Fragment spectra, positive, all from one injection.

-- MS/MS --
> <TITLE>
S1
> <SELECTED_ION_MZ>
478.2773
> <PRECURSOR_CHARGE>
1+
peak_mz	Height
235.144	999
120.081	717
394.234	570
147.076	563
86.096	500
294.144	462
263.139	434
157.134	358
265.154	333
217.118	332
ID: By mass alone: 157.134 C8H17N2O+, 147.076 C5H11N2O3+, 120.081 C8H10N+, 86.096 C5H12N+. Commonly read as 120.081 (phenylalanine immonium), 86.096 (leucine or isoleucine immonium), though other structures fit. Formula: undetermined. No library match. Elutes at 2.2 min.

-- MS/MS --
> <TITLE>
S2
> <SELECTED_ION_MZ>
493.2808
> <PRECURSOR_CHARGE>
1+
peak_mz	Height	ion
493.281	999	C28H37N4O4+ precursor
265.085	334	C17H13O3+
155.118	185	C8H15N2O+
251.070	131	C16H11O3+
229.202	103	C11H25N4O+
119.049	91	C8H7O+
464.254	90	C27H34N3O4+ (CH3N lost)
98.096	83	C6H12N+
120.057	64	C8H8O+•
450.238	61	C26H32N3O4+ (C2H5N lost)
ID: Tentatively O=C1C2c3cc(ccc3OC2c2ccc(O)cc2)C2CC(O)=NCCCN1CCCCNCCCN2 or a related isomer (C28H36N4O4, [M+H]+). Elutes at 2.1 min.
Ranked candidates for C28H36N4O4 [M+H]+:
0.35 O=C1C2c3cc(ccc3OC2c2ccc(O)cc2)C2CC(O)=NCCCN1CCCCNCCCN2
0.12 O=C1CC2NCCCNCCCCN(CCCN1)C(=O)C=Cc1ccc(O)c(c1)Oc1ccc2cc1
0.11 O=C1CC2NCCCNCCCCN(CCCN1)C(=O)C1c3c(cccc32)OC1c1ccc(O)cc1
0.06 O=C1CC2NCCCCNCCCN(CCCN1)C(=O)C1c3cc2ccc3OC1c1ccc(O)cc1
0.36 something else

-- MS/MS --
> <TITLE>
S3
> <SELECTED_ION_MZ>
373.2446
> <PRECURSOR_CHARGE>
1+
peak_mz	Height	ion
86.096	999	C5H12N+
196.144	993	C10H18N3O+
132.102	758	C6H14NO2+
197.128	680	C10H17N2O2+
214.155	402	C10H20N3O2+
129.066	384	C5H9N2O2+
355.234	345	C17H31N4O4+ (H2O lost)
224.139	293	C11H18N3O2+
83.060	201	C4H7N2+
84.044	187	C4H6NO+
ID: Tentatively Gln-Leu-Ile, CCC(C)C(NC(=O)C(CC(C)C)NC(=O)C(N)CCC(N)=O)C(=O)O or a related isomer (C17H32N4O5, [M+H]+). Elutes at 2.1 min.
Ranked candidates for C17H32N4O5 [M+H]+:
0.13 Gln-Ile-Leu, CCC(C)C(NC(=O)C(N)CCC(N)=O)C(=O)NC(CC(C)C)C(=O)O
0.12 Gln-Leu-Leu, CC(C)CC(NC(=O)C(CC(C)C)NC(=O)C(N)CCC(N)=O)C(=O)O
0.08 Gln-Leu-Ile, CCC(C)C(NC(=O)C(CC(C)C)NC(=O)C(N)CCC(N)=O)C(=O)O
0.06 Gln-Ile-Ile, CCC(C)C(NC(=O)C(NC(=O)C(N)CCC(N)=O)C(C)CC)C(=O)O
0.61 something else

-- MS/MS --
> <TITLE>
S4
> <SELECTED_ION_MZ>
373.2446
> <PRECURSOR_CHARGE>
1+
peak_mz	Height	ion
86.096	999	C5H12N+
196.144	843	C10H18N3O+
132.102	740	C6H14NO2+
197.128	582	C10H17N2O2+
355.234	390	C17H31N4O4+ (H2O lost)
224.139	324	C11H18N3O2+
214.155	318	C10H20N3O2+
83.060	194	C4H7N2+
84.044	187	C4H6NO+
242.150	169	C11H20N3O3+
ID: Tentatively Gln-Leu-Ile, CCC(C)C(NC(=O)C(CC(C)C)NC(=O)C(N)CCC(N)=O)C(=O)O or a related isomer (C17H32N4O5, [M+H]+). Elutes at 2.2 min.
Ranked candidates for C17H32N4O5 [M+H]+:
0.08 Gln-Ile-Leu, CCC(C)C(NC(=O)C(N)CCC(N)=O)C(=O)NC(CC(C)C)C(=O)O
0.05 Gln-Leu-Ile, CCC(C)C(NC(=O)C(CC(C)C)NC(=O)C(N)CCC(N)=O)C(=O)O
0.05 Gln-Leu-Leu, CC(C)CC(NC(=O)C(CC(C)C)NC(=O)C(N)CCC(N)=O)C(=O)O
0.82 something else

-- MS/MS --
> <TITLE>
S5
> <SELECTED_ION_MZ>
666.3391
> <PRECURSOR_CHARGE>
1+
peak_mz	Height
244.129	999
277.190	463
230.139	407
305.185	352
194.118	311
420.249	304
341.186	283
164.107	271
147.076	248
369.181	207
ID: By mass alone: 147.076 C5H11N2O3+. Formula: undetermined. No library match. Elutes at 1.9 min.

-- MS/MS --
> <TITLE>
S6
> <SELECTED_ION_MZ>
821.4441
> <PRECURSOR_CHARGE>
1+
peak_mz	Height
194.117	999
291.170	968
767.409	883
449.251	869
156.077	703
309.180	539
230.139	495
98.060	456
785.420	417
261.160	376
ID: By mass alone: 156.077 C6H10N3O2+, 98.060 C5H8NO+. Formula: undetermined. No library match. Elutes at 1.9 min.

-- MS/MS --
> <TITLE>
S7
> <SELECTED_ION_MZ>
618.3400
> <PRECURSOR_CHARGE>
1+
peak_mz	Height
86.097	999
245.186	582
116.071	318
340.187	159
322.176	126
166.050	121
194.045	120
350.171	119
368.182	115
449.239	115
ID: By mass alone: 116.071 C5H10NO2+, 86.097 C5H12N+. Commonly read as 86.097 (leucine or isoleucine immonium), though other structures fit. Formula: undetermined. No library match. Elutes at 2.0 min.

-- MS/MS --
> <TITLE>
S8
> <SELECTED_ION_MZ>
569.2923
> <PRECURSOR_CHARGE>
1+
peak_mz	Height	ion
323.196	999	C17H27N2O4+
353.207	436
164.107	269	C10H14NO+
210.112	201	C11H16NO3+
86.096	181	C5H12N+
371.218	125
515.260	118
196.133	102	C11H18NO2+
245.186	94	C12H25N2O3+
178.123	93	C11H16NO+
ID: Best ion formula, uncertain: C23H42N6NaO9+. This ion alone may not settle the call. Elutes at 1.9 min.

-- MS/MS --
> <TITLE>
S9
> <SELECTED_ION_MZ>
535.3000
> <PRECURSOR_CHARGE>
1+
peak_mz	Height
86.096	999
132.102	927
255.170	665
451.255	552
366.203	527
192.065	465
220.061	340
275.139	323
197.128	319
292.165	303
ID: Tentative formulas, best first: C28H43N2O8+ 0.71. If right, neutral C28H42N2O8, [M+H]+. Assuming C28H43N2O8+: main product ions: 275.139 C15H19N2O3+, 255.170 C13H23N2O3+, 220.061 C11H10NO4+, 197.128 C10H17N2O2+, 192.065 C10H10NO3+, 132.102 C6H14NO2+, 86.096 C5H12N+. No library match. Elutes at 2.2 min.

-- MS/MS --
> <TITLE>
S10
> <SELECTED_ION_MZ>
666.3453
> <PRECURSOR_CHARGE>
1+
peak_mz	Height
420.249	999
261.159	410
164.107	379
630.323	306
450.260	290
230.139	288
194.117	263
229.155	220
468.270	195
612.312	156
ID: Losses from the precursor: 2 H2O to 630.323, 3 H2O to 612.312. Tentative formulas, best first: C29H52N3O14+ 0.26. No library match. Elutes at 2.2 min.

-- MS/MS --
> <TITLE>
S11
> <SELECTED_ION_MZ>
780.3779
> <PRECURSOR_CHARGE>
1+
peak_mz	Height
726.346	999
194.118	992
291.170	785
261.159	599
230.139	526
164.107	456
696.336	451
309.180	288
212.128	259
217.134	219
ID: Losses from the precursor: 3 H2O to 726.346. By mass alone: 164.107 C10H14NO+. Formula: undetermined. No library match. Elutes at 2.2 min.

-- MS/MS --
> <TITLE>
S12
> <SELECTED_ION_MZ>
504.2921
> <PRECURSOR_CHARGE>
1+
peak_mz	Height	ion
230.139	999	C11H20NO4+
277.191	745	C16H25N2O2+
212.128	633	C11H18NO3+
305.185	576
325.212	499	C17H29N2O4+
420.249	318	C22H34N3O5+ (CH8O4 lost)
164.107	283	C10H14NO+
248.149	225	C11H22NO5+
116.071	213	C5H10NO2+
353.207	198	C18H29N2O5+
ID: Best ion formula, uncertain: C23H42N3O9+. Elutes at 1.9 min.

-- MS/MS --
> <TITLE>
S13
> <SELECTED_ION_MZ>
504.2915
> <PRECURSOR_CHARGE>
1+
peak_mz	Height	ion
230.139	999	C11H20NO4+
420.249	968	C22H34N3O5+ (CH8O4 lost)
468.270	673	C23H38N3O7+ (2 H2O lost)
261.159	407	C15H21N2O2+
164.107	393	C10H14NO+
229.155	353	C11H21N2O3+
212.128	311	C11H18NO3+
194.117	302	C11H16NO2+
309.180	241	C16H25N2O4+
450.260	240	C23H36N3O6+ (3 H2O lost)
ID: Best ion formula, uncertain: C23H42N3O9+. Elutes at 2.2 min.

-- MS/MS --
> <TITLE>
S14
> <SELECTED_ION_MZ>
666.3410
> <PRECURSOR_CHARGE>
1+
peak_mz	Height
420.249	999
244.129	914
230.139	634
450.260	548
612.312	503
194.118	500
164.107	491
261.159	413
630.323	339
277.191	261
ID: Losses from the precursor: 3 H2O to 612.312. By mass alone: 164.107 C10H14NO+. Formula: undetermined. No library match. Elutes at 2.1 min.

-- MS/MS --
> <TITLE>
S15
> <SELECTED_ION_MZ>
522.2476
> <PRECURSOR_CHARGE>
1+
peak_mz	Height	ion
312.191	999	C15H26N3O4+
486.224	841
438.203	836
343.165	593	C19H23N2O4+
215.139	590	C10H19N2O3+
182.064	374	C9H12NOS+
409.245	349	C19H37O9+
86.096	342	C5H12N+
183.149	329	C10H19N2O+
213.123	326	C10H17N2O3+
ID: C22H40N3O9S+; most likely C22H39N3O9S as [M+H]+. No structure assigned. This scan alone may not settle the call. Elutes at 2.2 min.
Ranked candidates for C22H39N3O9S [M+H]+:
0.11 CSCCC(NC(=O)C1CCCN1C(=O)C(CC(C)C)NCC(=O)C(O)C(O)C(O)CO)C(=O)O (in silico)
0.03 CCC(C)C(NCC(=O)C(O)C(O)C(O)CO)C(=O)N1CCCC1C(=O)NC(CCSC)C(=O)O (in silico)
0.86 something else

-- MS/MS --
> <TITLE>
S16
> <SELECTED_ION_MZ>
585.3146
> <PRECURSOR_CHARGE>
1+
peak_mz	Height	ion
309.180	999	C16H25N2O4+
213.123	981	C10H17N2O3+
230.139	909	C11H20NO4+
549.292	795	C27H41N4O8+ (2 H2O lost)
291.170	719	C16H23N2O3+
531.282	634	C27H39N4O7+ (3 H2O lost)
310.175	591	C15H24N3O4+
194.118	528	C11H16NO2+
212.128	480	C11H18NO3+
501.274	432
ID: C27H45N4O10+; most likely C27H44N4O10 as [M+H]+. No structure assigned. Elutes at 1.9 min.
Ranked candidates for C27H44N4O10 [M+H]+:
0.11 CC(C)CC(NCC(=O)C(O)C(O)C(O)CO)C(=O)N1CCCC1C(=O)N1CCCC1C(=O)N1CCCC1C(=O)O (in silico)
0.03 CCC(C)C(NCC(=O)C(O)C(O)C(O)CO)C(=O)N1CCCC1C(=O)N1CCCC1C(=O)N1CCCC1C(=O)O (in silico)
0.86 something else

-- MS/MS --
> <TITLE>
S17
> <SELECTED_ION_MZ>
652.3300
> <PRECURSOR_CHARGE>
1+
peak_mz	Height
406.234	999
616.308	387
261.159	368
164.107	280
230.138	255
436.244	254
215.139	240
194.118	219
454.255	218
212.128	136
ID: Losses from the precursor: 2 H2O to 616.308. By mass alone: 164.107 C10H14NO+. Formula: undetermined. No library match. Elutes at 1.9 min.

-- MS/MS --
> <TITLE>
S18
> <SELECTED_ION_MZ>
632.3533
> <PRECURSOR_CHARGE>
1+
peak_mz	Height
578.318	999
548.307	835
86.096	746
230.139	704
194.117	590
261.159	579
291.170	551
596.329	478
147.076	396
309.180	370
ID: By mass alone: 147.076 C5H11N2O3+, 86.096 C5H12N+. Commonly read as 86.096 (leucine or isoleucine immonium), though other structures fit. Tentative formulas, best first: C33H50N3O9+ 0.20. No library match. Elutes at 2.0 min.

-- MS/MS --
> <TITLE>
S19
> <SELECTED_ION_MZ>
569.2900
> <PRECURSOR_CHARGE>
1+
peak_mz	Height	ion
323.196	999	C17H27N2O4+
164.107	267	C10H14NO+
210.112	185	C11H16NO3+
371.218	117
353.207	117
86.096	101	C5H12N+
263.139	94	C14H19N2O3+
277.190	61	C16H25N2O2+
245.186	55	C12H25N2O3+
196.133	53	C11H18NO2+
ID: Best ion formula, uncertain: C23H42N6NaO9+. This ion alone may not settle the call. Elutes at 2.0 min.

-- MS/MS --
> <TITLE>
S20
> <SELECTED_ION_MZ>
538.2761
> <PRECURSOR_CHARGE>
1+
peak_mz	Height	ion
311.175	999	C19H23N2O2+
339.170	792
230.139	708	C11H20NO4+
454.233	609	C25H32N3O5+ (CH8O4 lost)
359.197	386	C20H27N2O4+
164.107	321	C10H14NO+
116.071	310	C5H10NO2+
198.091	225	C13H12NO+
246.112	207	C14H16NO3+
369.181	203
ID: C26H40N3O9+; most likely C26H39N3O9 as [M+H]+. No structure assigned. Elutes at 2.2 min.
Ranked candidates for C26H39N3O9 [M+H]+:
0.10 CC(C)CC(NCC(=O)C(O)C(O)C(O)CO)C(=O)NC(Cc1ccccc1)C(=O)N1CCCC1C(=O)O (in silico)
0.90 something else

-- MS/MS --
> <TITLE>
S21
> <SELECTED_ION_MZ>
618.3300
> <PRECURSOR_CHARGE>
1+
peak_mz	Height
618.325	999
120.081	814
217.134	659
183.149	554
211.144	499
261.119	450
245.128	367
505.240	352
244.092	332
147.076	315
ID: By mass alone: 147.076 C5H11N2O3+, 120.081 C8H10N+. Commonly read as 120.081 (phenylalanine immonium), though other structures fit. Formula: undetermined. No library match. Elutes at 2.2 min.

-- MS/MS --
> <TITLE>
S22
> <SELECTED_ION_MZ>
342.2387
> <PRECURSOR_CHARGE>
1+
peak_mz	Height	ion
86.096	999	C5H12N+
116.071	936	C5H10NO2+
199.180	539	C11H23N2O+
227.175	211	C12H23N2O2+
229.155	56	C11H21N2O3+
ID: Tentatively Ile-Ile-Pro, CCC(C)C(N)C(=O)NC(C(=O)N1CCCC1C(=O)O)C(C)CC or a related isomer (C17H31N3O4, [M+H]+). Elutes at 2.1 min.
Ranked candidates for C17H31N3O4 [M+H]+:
0.25 Ile-Ile-Pro, CCC(C)C(N)C(=O)NC(C(=O)N1CCCC1C(=O)O)C(C)CC
0.08 Ile-Leu-Pro, CCC(C)C(N)C(=O)NC(CC(C)C)C(=O)N1CCCC1C(=O)O
0.05 Leu-Ile-Pro, CCC(C)C(NC(=O)C(N)CC(C)C)C(=O)N1CCCC1C(=O)O
0.05 Leu-Leu-Pro, CC(C)CC(N)C(=O)NC(CC(C)C)C(=O)N1CCCC1C(=O)O
0.57 something else

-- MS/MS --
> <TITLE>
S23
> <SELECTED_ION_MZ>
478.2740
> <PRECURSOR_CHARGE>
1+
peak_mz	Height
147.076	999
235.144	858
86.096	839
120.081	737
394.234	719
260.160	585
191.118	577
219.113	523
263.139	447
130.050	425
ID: By mass alone: 147.076 C5H11N2O3+, 130.050 C5H8NO3+, 120.081 C8H10N+, 86.096 C5H12N+. Commonly read as 120.081 (phenylalanine immonium), 86.096 (leucine or isoleucine immonium), though other structures fit. Formula: undetermined. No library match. Elutes at 2.2 min.

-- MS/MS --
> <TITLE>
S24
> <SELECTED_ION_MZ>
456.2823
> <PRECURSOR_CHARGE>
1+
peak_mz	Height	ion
214.155	999	C10H20N3O2+
116.071	949	C5H10NO2+
196.144	777	C10H18N3O+
242.150	710	C11H20N3O3+
224.139	554	C11H18N3O2+
197.128	552	C10H17N2O2+
341.218	436	C16H29N4O4+
323.207	412	C16H27N4O3+
215.139	337	C10H19N2O3+
129.066	327	C5H9N2O2+
ID: Tentatively Gln-Leu-Val-Pro, CC(C)CC(NC(=O)C(N)CCC(N)=O)C(=O)NC(C(=O)N1CCCC1C(=O)O)C(C)C or a related isomer (C21H37N5O6, [M+H]+). Elutes at 2.1 min.
Ranked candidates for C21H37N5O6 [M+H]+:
0.26 Gln-Leu-Val-Pro, CC(C)CC(NC(=O)C(N)CCC(N)=O)C(=O)NC(C(=O)N1CCCC1C(=O)O)C(C)C
0.03 CCC(C)C(NC(=O)C(N)CCC(N)=O)C(=O)NC(C(=O)N1CCCC1C(=O)O)C(C)C (in silico)
0.71 something else

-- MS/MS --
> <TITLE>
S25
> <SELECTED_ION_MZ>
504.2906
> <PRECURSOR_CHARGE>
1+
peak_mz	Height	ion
277.190	999	C16H25N2O2+
230.139	928	C11H20NO4+
305.185	787
212.128	573	C11H18NO3+
420.249	516	C22H34N3O5+ (CH8O4 lost)
164.107	498	C10H14NO+
325.212	390	C17H29N2O4+
244.129	389	C10H18N3O4+
116.071	256	C5H10NO2+
194.117	200	C11H16NO2+
ID: Best ion formula, uncertain: C23H42N3O9+. Elutes at 2.0 min.

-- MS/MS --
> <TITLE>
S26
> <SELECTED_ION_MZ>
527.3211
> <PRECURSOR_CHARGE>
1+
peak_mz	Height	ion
86.096	999	C5H12N+
208.108	525	C10H14N3O2+
509.309	366	C24H41N6O6+ (H2O lost)
180.113	193	C9H14N3O+
189.123	150	C8H17N2O3+
199.180	139	C11H23N2O+
181.097	116	C9H13N2O2+
209.092	116	C10H13N2O3+
407.269	107
183.149	105	C10H19N2O+
ID: C24H43N6O7+; most likely C24H42N6O7 as [M+H]+. No structure assigned. Elutes at 2.1 min.

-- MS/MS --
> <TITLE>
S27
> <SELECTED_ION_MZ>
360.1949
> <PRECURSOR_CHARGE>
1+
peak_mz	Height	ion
247.111	999	C10H19N2O3S+
183.149	155	C10H19N2O+
360.195	152	C16H30N3O4S+ precursor
211.144	128	C11H19N2O2+
86.096	126	C5H12N+
150.058	44	C5H12NO2S+
98.060	26
ID: Tentatively Ile-Pro-Met, CCC(C)C(N)C(=O)N1CCCC1C(=O)NC(CCSC)C(=O)O or a related isomer (C16H29N3O4S, [M+H]+). Elutes at 2.0 min.
Ranked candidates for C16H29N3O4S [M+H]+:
0.24 Ile-Pro-Met, CCC(C)C(N)C(=O)N1CCCC1C(=O)NC(CCSC)C(=O)O
0.08 Leu-Pro-Met, CSCCC(NC(=O)C1CCCN1C(=O)C(N)CC(C)C)C(=O)O
0.68 something else

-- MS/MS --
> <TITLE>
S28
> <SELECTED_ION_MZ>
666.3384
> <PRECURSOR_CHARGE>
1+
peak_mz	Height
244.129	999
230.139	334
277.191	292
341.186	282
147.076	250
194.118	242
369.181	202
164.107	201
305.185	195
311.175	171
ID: By mass alone: 164.107 C10H14NO+, 147.076 C5H11N2O3+. Formula: undetermined. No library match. Elutes at 2.1 min.

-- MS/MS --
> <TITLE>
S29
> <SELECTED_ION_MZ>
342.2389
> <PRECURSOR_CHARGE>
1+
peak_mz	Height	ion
116.071	999	C5H10NO2+
86.096	859	C5H12N+
199.180	520	C11H23N2O+
227.175	191	C12H23N2O2+
229.155	36
ID: Tentatively Ile-Ile-Pro, CCC(C)C(N)C(=O)NC(C(=O)N1CCCC1C(=O)O)C(C)CC or a related isomer (C17H31N3O4, [M+H]+). Likely class: Carboxylic acids and derivatives. Elutes at 2.1 min.
Ranked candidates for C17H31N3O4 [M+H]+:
0.25 Ile-Ile-Pro, CCC(C)C(N)C(=O)NC(C(=O)N1CCCC1C(=O)O)C(C)CC
0.08 Ile-Leu-Pro, CCC(C)C(N)C(=O)NC(CC(C)C)C(=O)N1CCCC1C(=O)O
0.05 Leu-Ile-Pro, CCC(C)C(NC(=O)C(N)CC(C)C)C(=O)N1CCCC1C(=O)O
0.05 Leu-Leu-Pro, CC(C)CC(N)C(=O)NC(CC(C)C)C(=O)N1CCCC1C(=O)O
0.57 something else

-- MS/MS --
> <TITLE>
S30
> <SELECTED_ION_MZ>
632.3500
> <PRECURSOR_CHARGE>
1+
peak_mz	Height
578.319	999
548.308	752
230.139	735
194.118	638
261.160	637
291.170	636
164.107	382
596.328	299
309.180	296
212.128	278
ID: Losses from the precursor: 2 H2O to 596.328, 3 H2O to 578.319. Formula: undetermined. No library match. Elutes at 2.0 min.

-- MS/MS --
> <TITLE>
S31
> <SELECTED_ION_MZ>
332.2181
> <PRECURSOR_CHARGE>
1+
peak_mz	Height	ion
173.128	999	C8H17N2O2+
86.096	294	C5H12N+
201.123	183	C9H17N2O3+
87.055	73	C3H7N2O+
128.107	66	C7H14NO+
132.102	37
ID: Tentatively Ser-Ile-Leu, CCC(C)C(NC(=O)C(N)CO)C(=O)NC(CC(C)C)C(=O)O or a related isomer (C15H29N3O5, [M+H]+). Likely class: Carboxylic acids and derivatives. Elutes at 2.2 min.
Ranked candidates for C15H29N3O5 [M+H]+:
0.16 Ser-Ile-Ile, CCC(C)C(NC(=O)C(NC(=O)C(N)CO)C(C)CC)C(=O)O
0.10 Ser-Ile-Leu, CCC(C)C(NC(=O)C(N)CO)C(=O)NC(CC(C)C)C(=O)O
0.04 Ser-Leu-Leu, CC(C)CC(NC(=O)C(CC(C)C)NC(=O)C(N)CO)C(=O)O
0.04 Ser-Leu-Ile, CCC(C)C(NC(=O)C(CC(C)C)NC(=O)C(N)CO)C(=O)O
0.66 something else

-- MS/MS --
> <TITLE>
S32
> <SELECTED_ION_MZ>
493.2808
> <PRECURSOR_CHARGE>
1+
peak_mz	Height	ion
493.281	999	C28H37N4O4+ precursor
265.086	314	C17H13O3+
155.118	183	C8H15N2O+
251.070	124	C16H11O3+
229.202	99	C11H25N4O+
119.049	87	C8H7O+
98.096	86	C6H12N+
464.254	79	C27H34N3O4+ (CH3N lost)
120.057	64	C8H8O+•
450.238	56	C26H32N3O4+ (C2H5N lost)
ID: Tentatively O=C1C2c3cc(ccc3OC2c2ccc(O)cc2)C2CC(O)=NCCCN1CCCCNCCCN2 or a related isomer (C28H36N4O4, [M+H]+). Elutes at 2.2 min.
Ranked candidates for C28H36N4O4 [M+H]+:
0.35 O=C1C2c3cc(ccc3OC2c2ccc(O)cc2)C2CC(O)=NCCCN1CCCCNCCCN2
0.12 O=C1CC2NCCCNCCCCN(CCCN1)C(=O)C=Cc1ccc(O)c(c1)Oc1ccc2cc1
0.11 O=C1CC2NCCCNCCCCN(CCCN1)C(=O)C1c3c(cccc32)OC1c1ccc(O)cc1
0.06 O=C1CC2NCCCCNCCCN(CCCN1)C(=O)C1c3cc2ccc3OC1c1ccc(O)cc1
0.36 something else

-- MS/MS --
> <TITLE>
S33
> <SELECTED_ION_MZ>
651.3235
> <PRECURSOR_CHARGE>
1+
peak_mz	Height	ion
309.180	999	C16H25N2O4+
261.159	981	C15H21N2O2+
230.139	937	C11H20NO4+
194.117	908	C11H16NO2+
291.170	903	C16H23N2O3+
279.133	867	C14H19N2O4+
567.281	724
597.292	692	C31H41N4O8+ (3 H2O lost)
376.187	680	C19H26N3O5+
212.128	647	C11H18NO3+
ID: C31H47N4O11+; most likely C31H46N4O11 as [M+H]+. No structure assigned. Elutes at 2.1 min.

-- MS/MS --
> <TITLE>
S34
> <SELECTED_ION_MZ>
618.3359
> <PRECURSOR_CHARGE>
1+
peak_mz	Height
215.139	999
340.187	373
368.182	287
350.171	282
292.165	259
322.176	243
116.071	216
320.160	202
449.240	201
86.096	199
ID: By mass alone: 116.071 C5H10NO2+, 86.096 C5H12N+. Commonly read as 86.096 (leucine or isoleucine immonium), though other structures fit. Formula: undetermined. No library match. Elutes at 2.1 min.

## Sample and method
Organism or sample type: Zea mays
Instrument: Q-Exactive
Preparation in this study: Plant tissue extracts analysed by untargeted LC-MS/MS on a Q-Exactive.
Sample: treatment: uninoculated control; time: time point T3; material: seed
Title: Corn Time Laps II
Repository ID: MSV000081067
